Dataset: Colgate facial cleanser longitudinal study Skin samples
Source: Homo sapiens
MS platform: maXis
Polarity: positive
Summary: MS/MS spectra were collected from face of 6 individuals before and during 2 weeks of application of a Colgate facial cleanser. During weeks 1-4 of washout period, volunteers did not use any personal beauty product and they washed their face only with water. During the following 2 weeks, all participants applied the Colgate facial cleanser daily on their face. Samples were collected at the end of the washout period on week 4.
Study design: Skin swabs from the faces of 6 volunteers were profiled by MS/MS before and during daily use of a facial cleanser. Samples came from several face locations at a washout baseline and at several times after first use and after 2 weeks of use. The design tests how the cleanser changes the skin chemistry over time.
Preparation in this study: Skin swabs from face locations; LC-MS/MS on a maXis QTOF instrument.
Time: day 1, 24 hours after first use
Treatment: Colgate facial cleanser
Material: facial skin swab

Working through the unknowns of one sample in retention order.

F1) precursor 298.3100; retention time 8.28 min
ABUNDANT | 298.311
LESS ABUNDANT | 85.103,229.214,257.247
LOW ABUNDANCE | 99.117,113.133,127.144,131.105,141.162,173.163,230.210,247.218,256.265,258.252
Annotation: Ion formula probably C19H40NO+. This scan alone may not settle the call.

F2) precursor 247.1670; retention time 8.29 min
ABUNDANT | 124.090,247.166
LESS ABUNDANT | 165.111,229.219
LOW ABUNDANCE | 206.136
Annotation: Composition C12H19N6+; not identified further. This scan alone may not settle the call. Some main peaks are unassigned, so the spectrum may be mixed.

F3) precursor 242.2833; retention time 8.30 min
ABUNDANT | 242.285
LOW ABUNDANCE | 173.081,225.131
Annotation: Ion formula probably C16H36N+. This scan alone may not settle the call.

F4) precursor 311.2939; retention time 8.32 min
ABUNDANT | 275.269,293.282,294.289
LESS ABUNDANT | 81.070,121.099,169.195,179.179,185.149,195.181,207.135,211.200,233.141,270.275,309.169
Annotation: Composition C20H39O2+; not identified further.

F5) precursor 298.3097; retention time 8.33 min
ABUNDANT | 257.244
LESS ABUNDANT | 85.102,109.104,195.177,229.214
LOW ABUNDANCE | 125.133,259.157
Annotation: Ion formula probably C19H40NO+. Some main peaks are unassigned, so the spectrum may be mixed.

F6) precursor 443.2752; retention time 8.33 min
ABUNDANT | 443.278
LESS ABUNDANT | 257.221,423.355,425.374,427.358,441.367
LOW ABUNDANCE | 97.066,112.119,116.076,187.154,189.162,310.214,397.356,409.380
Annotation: Ion formula probably C25H40NaO5+. This ion alone may not settle the call.

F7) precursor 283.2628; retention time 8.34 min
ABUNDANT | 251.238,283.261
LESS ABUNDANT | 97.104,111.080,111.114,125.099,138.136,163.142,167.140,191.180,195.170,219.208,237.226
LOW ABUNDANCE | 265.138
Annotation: Composition C18H35O2+; not identified further.

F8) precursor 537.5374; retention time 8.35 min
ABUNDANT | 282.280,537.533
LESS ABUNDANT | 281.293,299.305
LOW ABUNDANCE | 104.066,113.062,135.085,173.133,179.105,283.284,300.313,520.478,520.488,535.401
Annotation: Likely formula C34H68N2O2 ([M+H]+, ion C34H69N2O2+). This scan alone may not settle the call. Estimated probability 0.73.
Chance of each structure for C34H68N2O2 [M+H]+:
N-[2-(hexadecanoylamino)ethyl]hexadecanamide, CCCCCCCCCCCCCCCC(=O)NCCNC(=O)CCCCCCCCCCCCCCC: 0.21
2-hexyl-N-[2-(2-hexyldecanoylamino)ethyl]decanamide, CCCCCCCCC(CCCCCC)C(=O)NCCNC(=O)C(CCCCCC)CCCCCCCC: 0.03
other: 0.76
Fragment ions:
173.133 C13H17+
179.105 C11H15O2+
281.293 C18H37N2+
282.280 C18H36NO+
299.305 C18H39N2O+
537.533 C34H69N2O2+ precursor
